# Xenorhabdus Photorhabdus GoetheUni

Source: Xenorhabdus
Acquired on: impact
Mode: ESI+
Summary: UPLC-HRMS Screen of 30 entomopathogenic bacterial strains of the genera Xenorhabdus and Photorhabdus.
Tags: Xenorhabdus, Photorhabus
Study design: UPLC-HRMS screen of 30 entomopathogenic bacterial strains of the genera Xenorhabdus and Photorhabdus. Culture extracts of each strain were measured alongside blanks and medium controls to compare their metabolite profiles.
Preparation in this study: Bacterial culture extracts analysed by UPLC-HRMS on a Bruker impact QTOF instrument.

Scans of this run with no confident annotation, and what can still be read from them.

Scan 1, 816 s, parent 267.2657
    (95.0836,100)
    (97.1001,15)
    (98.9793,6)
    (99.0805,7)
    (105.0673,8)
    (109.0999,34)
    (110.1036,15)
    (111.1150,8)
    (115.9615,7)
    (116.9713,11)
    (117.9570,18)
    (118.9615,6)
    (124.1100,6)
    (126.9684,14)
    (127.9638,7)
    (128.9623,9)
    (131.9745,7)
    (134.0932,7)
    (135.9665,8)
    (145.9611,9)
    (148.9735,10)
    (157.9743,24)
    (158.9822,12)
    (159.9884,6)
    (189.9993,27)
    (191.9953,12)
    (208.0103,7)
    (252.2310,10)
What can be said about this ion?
Best ion formula, uncertain: C18H35O+. This scan alone may not settle the call.
Assigned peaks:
  95.0836 C7H11+ (C11H24O lost)
  97.1001 C7H13+ (C11H22O lost)
  99.0805 C6H11O+ (C12H24 lost)
  109.0999 C8H13+ (C10H22O lost)
  111.1150 C8H15+ (C10H20O lost)

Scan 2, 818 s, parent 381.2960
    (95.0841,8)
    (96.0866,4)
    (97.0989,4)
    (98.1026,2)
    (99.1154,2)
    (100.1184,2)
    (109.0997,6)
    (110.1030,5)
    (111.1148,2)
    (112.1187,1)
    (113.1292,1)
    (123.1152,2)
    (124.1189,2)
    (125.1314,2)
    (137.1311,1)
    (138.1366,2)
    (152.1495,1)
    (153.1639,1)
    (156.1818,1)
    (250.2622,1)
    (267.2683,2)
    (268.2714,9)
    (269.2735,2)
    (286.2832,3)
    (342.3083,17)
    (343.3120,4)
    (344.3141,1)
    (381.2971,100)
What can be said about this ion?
A weak lead: MG 18:0, C21H42O4, [M+Na]+.
Assigned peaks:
  95.0841 C7H11+
  97.0989 C7H13+
  99.1154 C7H15+
  109.0997 C8H13+
  111.1148 C8H15+
  123.1152 C9H15+
  125.1314 C9H17+
  137.1311 C10H17+
  153.1639 C11H21+
  267.2683 C18H35O+ (C3H7NaO3 lost)
  381.2971 precursor

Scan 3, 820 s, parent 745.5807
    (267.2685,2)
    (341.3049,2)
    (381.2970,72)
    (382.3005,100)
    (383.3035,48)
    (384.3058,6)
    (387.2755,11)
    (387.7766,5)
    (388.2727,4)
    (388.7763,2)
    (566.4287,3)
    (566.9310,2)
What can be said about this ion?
Formula candidates: C41H82N2O7P+ 0.14.

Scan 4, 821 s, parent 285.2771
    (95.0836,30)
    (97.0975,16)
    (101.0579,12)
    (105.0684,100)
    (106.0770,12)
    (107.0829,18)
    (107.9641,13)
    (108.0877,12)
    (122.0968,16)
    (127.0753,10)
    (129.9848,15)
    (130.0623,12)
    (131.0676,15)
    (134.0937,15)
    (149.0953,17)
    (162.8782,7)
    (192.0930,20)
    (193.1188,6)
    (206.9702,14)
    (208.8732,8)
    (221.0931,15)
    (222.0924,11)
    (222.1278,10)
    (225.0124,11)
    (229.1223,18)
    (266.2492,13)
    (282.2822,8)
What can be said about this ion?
Best ion formula, uncertain: C18H37O2+.

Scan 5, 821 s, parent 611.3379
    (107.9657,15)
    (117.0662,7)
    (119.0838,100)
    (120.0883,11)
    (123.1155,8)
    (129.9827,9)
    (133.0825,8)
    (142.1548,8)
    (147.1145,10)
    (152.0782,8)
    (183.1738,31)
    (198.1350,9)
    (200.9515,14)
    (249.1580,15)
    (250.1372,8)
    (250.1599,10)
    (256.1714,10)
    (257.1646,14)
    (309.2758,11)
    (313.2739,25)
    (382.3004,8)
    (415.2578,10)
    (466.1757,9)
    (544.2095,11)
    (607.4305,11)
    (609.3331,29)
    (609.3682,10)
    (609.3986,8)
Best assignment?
Not annotated.

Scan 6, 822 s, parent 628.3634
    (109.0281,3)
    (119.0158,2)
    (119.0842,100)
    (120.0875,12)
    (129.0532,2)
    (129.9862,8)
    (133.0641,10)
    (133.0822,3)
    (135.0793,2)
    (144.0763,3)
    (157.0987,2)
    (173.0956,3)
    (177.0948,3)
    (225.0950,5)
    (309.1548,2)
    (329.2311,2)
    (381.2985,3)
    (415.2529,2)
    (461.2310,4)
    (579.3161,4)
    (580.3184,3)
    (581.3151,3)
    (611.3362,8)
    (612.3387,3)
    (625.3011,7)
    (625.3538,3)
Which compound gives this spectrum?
Formula candidates: C27H54N3O13+ 0.14.

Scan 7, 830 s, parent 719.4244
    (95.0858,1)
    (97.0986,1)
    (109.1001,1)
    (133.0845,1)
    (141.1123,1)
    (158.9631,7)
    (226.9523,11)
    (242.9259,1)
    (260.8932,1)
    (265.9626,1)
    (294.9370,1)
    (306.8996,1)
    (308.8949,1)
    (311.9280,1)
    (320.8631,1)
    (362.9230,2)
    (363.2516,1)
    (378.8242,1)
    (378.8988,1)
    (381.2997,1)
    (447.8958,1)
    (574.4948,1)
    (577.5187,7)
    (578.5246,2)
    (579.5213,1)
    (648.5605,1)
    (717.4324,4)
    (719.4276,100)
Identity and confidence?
Best ion formula, uncertain: C42H64KO7+. Another ion of the same compound would help confirm this.

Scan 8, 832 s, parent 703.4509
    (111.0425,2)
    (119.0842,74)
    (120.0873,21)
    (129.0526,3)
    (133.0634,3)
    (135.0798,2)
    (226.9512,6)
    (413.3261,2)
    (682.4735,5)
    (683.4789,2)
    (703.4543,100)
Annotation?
Best ion formula, uncertain: C42H64NaO7+. Another ion of the same compound would help confirm this.
Assigned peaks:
  119.0842 C9H11+
  703.4543 precursor

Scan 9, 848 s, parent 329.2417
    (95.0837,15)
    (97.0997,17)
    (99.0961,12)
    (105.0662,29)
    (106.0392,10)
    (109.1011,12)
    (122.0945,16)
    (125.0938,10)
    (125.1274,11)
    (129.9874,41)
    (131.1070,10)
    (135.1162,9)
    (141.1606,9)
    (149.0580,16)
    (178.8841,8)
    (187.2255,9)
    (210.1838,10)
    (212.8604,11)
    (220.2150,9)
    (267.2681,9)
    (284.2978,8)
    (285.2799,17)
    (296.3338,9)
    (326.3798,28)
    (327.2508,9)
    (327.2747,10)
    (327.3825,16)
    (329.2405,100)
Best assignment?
Low-mass fragments fit 135.1162 C10H15+, 131.1070 C7H15O2+, 109.1011 C8H13+, 97.0997 C7H13+.

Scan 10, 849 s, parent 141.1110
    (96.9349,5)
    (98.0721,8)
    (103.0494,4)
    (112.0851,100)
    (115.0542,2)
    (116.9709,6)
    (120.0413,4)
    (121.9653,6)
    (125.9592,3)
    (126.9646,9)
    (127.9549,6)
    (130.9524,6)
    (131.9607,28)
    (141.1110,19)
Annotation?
Likely formula C6H12N4 ([M+H]+, ion C6H13N4+).
Ranked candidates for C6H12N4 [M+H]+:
  Methenamine, C1N2CN3CN1CN(C2)C3, p=43%
  1,3,5-triazatricyclo[3.3.1.03,7]nonan-7-amine, NC12CN3CN(CN1C3)C2, p=5%
  1,3,5,7-tetrazatricyclo[5.1.1.13,5]decane, C1N2CN1CN1CN(C1)C2, p=3%
  other, p=49%
Assigned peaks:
  98.0721 C4H8N3+ (C2H5N lost)
  112.0851 C5H10N3+ (CH3N lost)
  141.1110 precursor

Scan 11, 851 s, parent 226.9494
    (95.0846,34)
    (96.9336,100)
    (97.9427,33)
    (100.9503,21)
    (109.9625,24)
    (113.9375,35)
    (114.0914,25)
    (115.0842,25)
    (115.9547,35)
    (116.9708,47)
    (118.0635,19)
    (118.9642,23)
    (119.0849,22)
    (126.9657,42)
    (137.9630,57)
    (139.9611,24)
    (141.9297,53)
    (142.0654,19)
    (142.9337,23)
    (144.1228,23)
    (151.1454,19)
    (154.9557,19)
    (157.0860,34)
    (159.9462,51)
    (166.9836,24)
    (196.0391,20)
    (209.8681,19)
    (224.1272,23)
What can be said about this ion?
Not annotated.

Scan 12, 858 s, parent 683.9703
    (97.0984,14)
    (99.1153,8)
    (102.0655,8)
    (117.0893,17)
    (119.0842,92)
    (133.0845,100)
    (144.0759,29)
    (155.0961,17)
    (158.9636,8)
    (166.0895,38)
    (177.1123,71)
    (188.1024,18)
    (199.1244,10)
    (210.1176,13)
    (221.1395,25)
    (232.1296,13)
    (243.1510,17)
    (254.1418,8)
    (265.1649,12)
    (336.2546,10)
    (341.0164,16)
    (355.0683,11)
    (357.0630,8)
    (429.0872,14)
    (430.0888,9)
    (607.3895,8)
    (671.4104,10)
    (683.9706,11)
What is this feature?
Low-mass fragments fit 99.1153 C7H15+, 97.0984 C7H13+.

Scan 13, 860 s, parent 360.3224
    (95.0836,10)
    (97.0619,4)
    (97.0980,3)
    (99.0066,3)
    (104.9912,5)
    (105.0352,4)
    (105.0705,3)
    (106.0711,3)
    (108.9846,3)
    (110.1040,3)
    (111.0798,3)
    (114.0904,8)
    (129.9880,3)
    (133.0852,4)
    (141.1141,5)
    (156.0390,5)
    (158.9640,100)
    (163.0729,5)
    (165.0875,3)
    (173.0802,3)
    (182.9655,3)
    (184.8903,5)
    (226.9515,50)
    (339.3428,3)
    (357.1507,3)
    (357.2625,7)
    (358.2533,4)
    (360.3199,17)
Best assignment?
Composition C22H43NNaO+; not identified further. Another ion of the same compound would help confirm this. Much of the strong signal is not assigned to this ion.

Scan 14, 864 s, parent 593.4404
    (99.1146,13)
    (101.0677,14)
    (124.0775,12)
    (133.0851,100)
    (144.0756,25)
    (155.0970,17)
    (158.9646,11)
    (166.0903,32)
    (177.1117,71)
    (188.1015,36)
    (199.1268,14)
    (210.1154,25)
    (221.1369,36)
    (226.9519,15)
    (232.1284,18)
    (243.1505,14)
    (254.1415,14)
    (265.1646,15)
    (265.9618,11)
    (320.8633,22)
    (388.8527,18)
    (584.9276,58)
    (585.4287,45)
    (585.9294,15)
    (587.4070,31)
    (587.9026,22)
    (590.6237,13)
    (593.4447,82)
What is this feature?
Low-mass fragments fit 99.1146 C7H15+.

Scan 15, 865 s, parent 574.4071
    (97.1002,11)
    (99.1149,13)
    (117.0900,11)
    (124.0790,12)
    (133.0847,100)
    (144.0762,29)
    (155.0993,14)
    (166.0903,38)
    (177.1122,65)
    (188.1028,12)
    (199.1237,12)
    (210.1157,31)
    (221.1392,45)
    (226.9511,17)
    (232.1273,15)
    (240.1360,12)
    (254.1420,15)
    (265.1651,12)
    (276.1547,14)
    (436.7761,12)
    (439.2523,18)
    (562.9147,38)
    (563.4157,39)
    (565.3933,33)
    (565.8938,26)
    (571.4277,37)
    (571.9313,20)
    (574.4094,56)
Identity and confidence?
Low-mass fragments fit 99.1149 C7H15+, 97.1002 C7H13+.

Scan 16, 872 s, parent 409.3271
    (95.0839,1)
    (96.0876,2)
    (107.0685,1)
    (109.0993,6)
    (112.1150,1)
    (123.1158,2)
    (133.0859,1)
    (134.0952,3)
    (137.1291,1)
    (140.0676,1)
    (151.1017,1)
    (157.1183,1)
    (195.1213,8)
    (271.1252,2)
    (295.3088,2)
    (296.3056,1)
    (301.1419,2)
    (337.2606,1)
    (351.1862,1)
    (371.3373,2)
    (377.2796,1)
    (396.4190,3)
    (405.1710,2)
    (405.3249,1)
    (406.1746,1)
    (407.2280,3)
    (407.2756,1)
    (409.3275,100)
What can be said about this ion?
Composition C23H46NaO4+; not identified further. Another ion of the same compound would help confirm this.

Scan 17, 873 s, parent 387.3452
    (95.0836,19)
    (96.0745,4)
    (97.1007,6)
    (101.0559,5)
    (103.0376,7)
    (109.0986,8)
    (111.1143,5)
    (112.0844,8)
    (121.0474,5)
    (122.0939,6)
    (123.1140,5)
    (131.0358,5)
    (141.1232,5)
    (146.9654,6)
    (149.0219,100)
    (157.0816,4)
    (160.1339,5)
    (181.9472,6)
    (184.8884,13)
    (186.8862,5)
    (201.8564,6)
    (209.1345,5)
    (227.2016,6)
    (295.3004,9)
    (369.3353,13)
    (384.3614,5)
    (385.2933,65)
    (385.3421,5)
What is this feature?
Best ion formula, uncertain: C23H47O4+.

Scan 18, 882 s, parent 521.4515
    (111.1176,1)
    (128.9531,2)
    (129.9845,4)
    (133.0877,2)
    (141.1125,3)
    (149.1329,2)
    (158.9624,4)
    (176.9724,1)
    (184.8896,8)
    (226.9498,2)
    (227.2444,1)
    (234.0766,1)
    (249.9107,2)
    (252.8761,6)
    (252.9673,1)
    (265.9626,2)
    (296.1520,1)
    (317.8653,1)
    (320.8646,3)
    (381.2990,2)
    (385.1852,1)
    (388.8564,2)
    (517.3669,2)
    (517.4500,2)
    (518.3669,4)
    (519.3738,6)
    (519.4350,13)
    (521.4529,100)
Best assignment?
Low-mass fragments fit 111.1176 C8H15+.

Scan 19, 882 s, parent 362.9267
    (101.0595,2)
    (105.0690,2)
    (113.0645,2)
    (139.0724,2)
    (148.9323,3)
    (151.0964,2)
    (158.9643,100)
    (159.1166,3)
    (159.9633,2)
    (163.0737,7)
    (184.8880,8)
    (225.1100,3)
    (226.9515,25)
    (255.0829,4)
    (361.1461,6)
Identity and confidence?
Reads as inorganic or metal-containing ion.
